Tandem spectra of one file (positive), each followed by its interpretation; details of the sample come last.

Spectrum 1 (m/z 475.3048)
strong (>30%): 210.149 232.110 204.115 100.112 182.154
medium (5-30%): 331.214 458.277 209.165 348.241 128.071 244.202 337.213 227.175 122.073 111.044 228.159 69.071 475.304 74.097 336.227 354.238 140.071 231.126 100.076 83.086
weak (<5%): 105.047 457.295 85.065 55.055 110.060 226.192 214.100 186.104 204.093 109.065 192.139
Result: Low-mass fragments fit 140.071 C7H10NO2+, 128.071 C6H10NO2+, 111.044 C6H7O2+, 100.112 C6H14N+, 100.076 C5H10NO+, 83.086 C6H11+, 74.097 C4H12N+. tR 315 s.

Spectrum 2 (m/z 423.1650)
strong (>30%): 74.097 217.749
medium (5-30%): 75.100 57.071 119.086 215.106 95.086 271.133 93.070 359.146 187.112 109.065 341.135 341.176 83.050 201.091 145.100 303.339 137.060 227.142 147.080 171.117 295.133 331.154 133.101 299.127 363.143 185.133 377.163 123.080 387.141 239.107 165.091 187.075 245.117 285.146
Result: Best ion formula, uncertain: C21H27O9+. A better scan would help confirm this. tR 318 s.

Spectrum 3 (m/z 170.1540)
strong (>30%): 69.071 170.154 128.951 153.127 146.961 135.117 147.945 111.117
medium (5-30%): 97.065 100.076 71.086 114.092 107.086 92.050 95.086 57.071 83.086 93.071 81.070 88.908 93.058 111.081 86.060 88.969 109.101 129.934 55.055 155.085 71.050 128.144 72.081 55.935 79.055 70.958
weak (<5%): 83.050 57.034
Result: Likely formula C10H19NO ([M+H]+, ion C10H20NO+). Confidence 0.74. tR 311 s.
Peak formulas, by exact mass: m/z 55.055 C4H7+; m/z 57.034 C3H5O+; m/z 57.071 C4H9+; m/z 69.071 C5H9+; m/z 71.050 C4H7O+ (loss of C6H13N); m/z 71.086 C5H11+ (loss of C5H9NO); m/z 72.081 C4H10N+ (loss of C6H10O); m/z 79.055 C6H7+ (loss of C4H13NO); m/z 81.070 C6H9+ (loss of C4H11NO); m/z 83.050 C5H7O+ (loss of C5H13N); m/z 83.086 C6H11+ (loss of C4H9NO); m/z 86.060 C4H8NO+ (loss of C6H12); m/z 93.071 C7H9+ (loss of C3H11NO); m/z 95.086 C7H11+ (loss of C3H9NO); m/z 97.065 C6H9O+ (loss of C4H11N); m/z 100.076 C5H10NO+ (loss of C5H10); m/z 107.086 C8H11+ (loss of C2H9NO); m/z 109.101 C8H13+ (loss of C2H7NO); m/z 111.081 C7H11O+ (loss of C3H9N); m/z 111.117 C8H15+ (loss of C2H5NO); m/z 114.092 C6H12NO+ (loss of C4H8); m/z 128.144 C8H18N+ (loss of C2H2O); m/z 135.117 C10H15+ (loss of H2O + NH3); m/z 153.127 C10H17O+ (loss of NH3); m/z 170.154 C10H20NO+ (precursor)

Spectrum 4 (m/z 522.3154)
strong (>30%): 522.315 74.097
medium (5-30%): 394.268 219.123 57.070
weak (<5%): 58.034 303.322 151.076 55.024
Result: Likely formula C25H45N3O7 ([M+Na]+, ion C25H45N3NaO7+). Class: Fatty Acyls. Another ion of the same compound would help confirm this. Confidence 0.89. tR 315 s.
Peak formulas, by exact mass: m/z 57.070 C4H9+; m/z 74.097 C4H12N+; m/z 151.076 C9H11O2+; m/z 219.123 C10H19O5+; m/z 394.268 C19H37N3NaO4+; m/z 522.315 C25H45N3NaO7+ (precursor)

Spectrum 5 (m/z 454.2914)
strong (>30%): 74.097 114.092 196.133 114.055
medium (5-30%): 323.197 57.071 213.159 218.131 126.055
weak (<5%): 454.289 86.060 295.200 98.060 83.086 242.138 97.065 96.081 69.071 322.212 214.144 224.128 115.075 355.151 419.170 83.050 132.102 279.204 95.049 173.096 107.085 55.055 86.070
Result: Ranked ion formulas (unconfirmed): C23H40N3O6+ (score 0.59, explains 86%). If right, neutral C23H39N3O6, [M+H]+. Assuming C23H40N3O6+: main product ions: 323.197 C17H27N2O4+, 213.159 C11H21N2O2+, 196.133 C11H18NO2+, 126.055 C6H8NO2+, 114.092 C6H12NO+, 114.055 C5H8NO2+, 86.060 C4H8NO+, 74.097 C4H12N+, 57.071 C4H9+. tR 309 s.

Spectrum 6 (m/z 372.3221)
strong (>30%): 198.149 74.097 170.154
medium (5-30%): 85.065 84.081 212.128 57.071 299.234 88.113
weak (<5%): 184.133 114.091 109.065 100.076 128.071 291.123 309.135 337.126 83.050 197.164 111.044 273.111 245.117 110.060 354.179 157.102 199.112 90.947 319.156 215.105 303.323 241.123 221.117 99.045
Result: Ranked ion formulas (unconfirmed): C20H42N3O3+ (score 0.58, explains 76%). If right, neutral C20H41N3O3, [M+H]+. Assuming C20H42N3O3+: peaks explained: 299.234 C16H31N2O3+, 198.149 C11H20NO2+, 170.154 C10H20NO+, 114.091 C6H12NO+, 88.113 C5H14N+, 85.065 C5H9O+, 84.081 C5H10N+, 74.097 C4H12N+, 57.071 C4H9+. tR 308 s.

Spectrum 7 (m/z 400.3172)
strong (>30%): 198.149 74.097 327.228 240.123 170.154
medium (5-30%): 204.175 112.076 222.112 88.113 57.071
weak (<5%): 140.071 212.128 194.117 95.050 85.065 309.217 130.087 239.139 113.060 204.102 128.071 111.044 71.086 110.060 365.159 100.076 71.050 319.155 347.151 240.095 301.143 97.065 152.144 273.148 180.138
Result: Best ion formula, uncertain: C21H42N3O4+. Another ion of the same compound would help confirm this. Confidence 0.56. tR 305 s.
Peak formulas, by exact mass: m/z 57.071 C4H9+; m/z 74.097 C4H12N+; m/z 88.113 C5H14N+; m/z 112.076 C6H10NO+; m/z 140.071 C7H10NO2+; m/z 170.154 C10H20NO+; m/z 194.117 C11H16NO2+; m/z 198.149 C11H20NO2+; m/z 204.175 C14H22N+; m/z 212.128 C11H18NO3+; m/z 327.228 C17H31N2O4+ (loss of C4H11N)

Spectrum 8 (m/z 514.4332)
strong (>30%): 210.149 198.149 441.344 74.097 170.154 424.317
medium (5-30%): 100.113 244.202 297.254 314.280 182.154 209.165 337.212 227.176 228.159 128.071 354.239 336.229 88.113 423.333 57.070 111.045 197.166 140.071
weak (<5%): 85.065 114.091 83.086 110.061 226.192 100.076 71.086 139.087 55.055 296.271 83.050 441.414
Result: Low-mass fragments fit 170.154 C10H20NO+, 140.071 C7H10NO2+, 128.071 C6H10NO2+, 111.045 C6H7O2+, 100.113 C6H14N+, 88.113 C5H14N+, 74.097 C4H12N+, 57.070 C4H9+. tR 314 s.

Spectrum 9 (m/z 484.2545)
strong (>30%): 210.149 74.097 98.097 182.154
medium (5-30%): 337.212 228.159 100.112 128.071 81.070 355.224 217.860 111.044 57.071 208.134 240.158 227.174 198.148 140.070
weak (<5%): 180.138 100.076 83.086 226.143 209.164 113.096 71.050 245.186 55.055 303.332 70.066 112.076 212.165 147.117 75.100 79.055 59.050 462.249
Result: Best ion formula, uncertain: C24H38NO9+. The call may need more than this one scan. Confidence 0.69. tR 318 s.
Peak formulas, by exact mass: m/z 57.071 C4H9+; m/z 81.070 C6H9+; m/z 83.086 C6H11+; m/z 111.044 C6H7O2+; m/z 182.154 C11H20NO+; m/z 208.134 C12H18NO2+; m/z 210.149 C12H20NO2+; m/z 228.159 C12H22NO3+

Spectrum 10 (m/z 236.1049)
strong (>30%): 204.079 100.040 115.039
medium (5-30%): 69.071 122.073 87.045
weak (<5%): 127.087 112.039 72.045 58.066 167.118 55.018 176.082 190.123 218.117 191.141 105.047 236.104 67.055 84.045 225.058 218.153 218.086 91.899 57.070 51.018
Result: Likely formula C10H18ClNO3 ([M+H]+, ion C10H19ClNO3+). Class: Fatty Acyls. Confidence 0.81. tR 317 s.
Structure candidates for C10H18ClNO3 [M+H]+, most likely first: COC(=O)CCC(=O)NCCCCCCl (in silico), p=23%; other, p=77%
Peak formulas, by exact mass: m/z 69.071 C5H9+; m/z 87.045 C4H7O2+; m/z 100.040 C4H6NO2+; m/z 115.039 C5H7O3+; m/z 122.073 C5H13ClN+; m/z 204.079 C9H15ClNO2+ (loss of CH4O); m/z 236.104 C10H19ClNO3+ (precursor)

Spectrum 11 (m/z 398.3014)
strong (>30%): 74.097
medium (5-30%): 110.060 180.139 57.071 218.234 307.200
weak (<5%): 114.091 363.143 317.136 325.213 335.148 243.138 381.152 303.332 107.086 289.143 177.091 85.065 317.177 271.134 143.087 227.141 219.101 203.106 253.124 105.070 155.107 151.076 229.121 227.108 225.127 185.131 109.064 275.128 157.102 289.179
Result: Ranked ion formulas (unconfirmed): C21H40N3O4+ (score 0.56, explains 53%). If right, neutral C21H39N3O4, [M+H]+. Assuming C21H40N3O4+: assigned ions: 180.139 C11H18NO+, 114.091 C6H12NO+, 110.060 C6H8NO+, 74.097 C4H12N+, 57.071 C4H9+. tR 310 s.

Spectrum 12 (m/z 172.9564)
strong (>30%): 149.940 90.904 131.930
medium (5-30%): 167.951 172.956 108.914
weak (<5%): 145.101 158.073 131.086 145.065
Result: Reads as inorganic or metal-containing ion. Confidence 0.80. tR 309 s.

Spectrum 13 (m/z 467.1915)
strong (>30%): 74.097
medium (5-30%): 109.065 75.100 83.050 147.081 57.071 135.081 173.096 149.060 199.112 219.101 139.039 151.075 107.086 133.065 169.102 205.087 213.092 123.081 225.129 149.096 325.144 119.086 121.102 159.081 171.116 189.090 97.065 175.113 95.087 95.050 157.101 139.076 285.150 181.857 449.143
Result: Low-mass fragments fit 173.096 C12H13O+, 169.102 C13H13+, 159.081 C11H11O+, 157.101 C12H13+, 149.096 C10H13O+, 139.039 C7H7O3+, 135.081 C9H11O+, 123.081 C8H11O+, 119.086 C9H11+, 109.065 C7H9O+, 107.086 C8H11+, 97.065 C6H9O+, 83.050 C5H7O+. tR 313 s.

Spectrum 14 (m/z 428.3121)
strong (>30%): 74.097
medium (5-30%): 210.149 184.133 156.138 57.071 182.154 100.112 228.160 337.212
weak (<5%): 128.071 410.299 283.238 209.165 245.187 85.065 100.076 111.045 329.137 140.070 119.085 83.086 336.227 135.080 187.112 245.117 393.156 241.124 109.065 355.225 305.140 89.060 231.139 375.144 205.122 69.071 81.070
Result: Likely formula C22H41N3O5 ([M+H]+, ion C22H42N3O5+). A better scan would help confirm this. Confidence 0.90. tR 307 s.
Structure candidates for C22H41N3O5 [M+H]+, most likely first: CCC(=O)NCCCCCC(=O)NCCCCCC(=O)NCCCCCC(=O)OC (in silico), p=15%; other, p=85%
Peak formulas, by exact mass: m/z 57.071 C4H9+; m/z 74.097 C4H12N+; m/z 100.112 C6H14N+; m/z 128.071 C6H10NO2+; m/z 156.138 C9H18NO+; m/z 182.154 C11H20NO+; m/z 184.133 C10H18NO2+; m/z 210.149 C12H20NO2+; m/z 228.160 C12H22NO3+

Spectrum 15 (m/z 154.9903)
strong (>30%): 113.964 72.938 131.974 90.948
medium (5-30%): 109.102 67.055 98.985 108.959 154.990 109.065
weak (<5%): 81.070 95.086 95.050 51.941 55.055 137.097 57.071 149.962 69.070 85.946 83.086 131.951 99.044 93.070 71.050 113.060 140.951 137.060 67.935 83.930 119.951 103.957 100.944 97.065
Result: Reads as inorganic or metal-containing ion. Confidence 0.80. tR 309 s.

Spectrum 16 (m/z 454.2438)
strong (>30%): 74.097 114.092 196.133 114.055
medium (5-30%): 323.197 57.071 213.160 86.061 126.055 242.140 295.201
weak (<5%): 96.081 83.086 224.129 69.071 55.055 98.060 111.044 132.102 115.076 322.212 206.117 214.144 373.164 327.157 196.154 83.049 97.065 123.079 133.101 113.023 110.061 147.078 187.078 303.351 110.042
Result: Low-mass fragments fit 126.055 C6H8NO2+, 114.092 C6H12NO+, 114.055 C5H8NO2+, 86.061 C4H8NO+, 74.097 C4H12N+. tR 307 s.

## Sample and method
Source given for the study: environmental samples
MS platform: Q Exactive
Material: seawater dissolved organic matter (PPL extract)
Setting: shipboard incubation experiment
Method: LC-MS/MS positive mode, Q Exactive
Title: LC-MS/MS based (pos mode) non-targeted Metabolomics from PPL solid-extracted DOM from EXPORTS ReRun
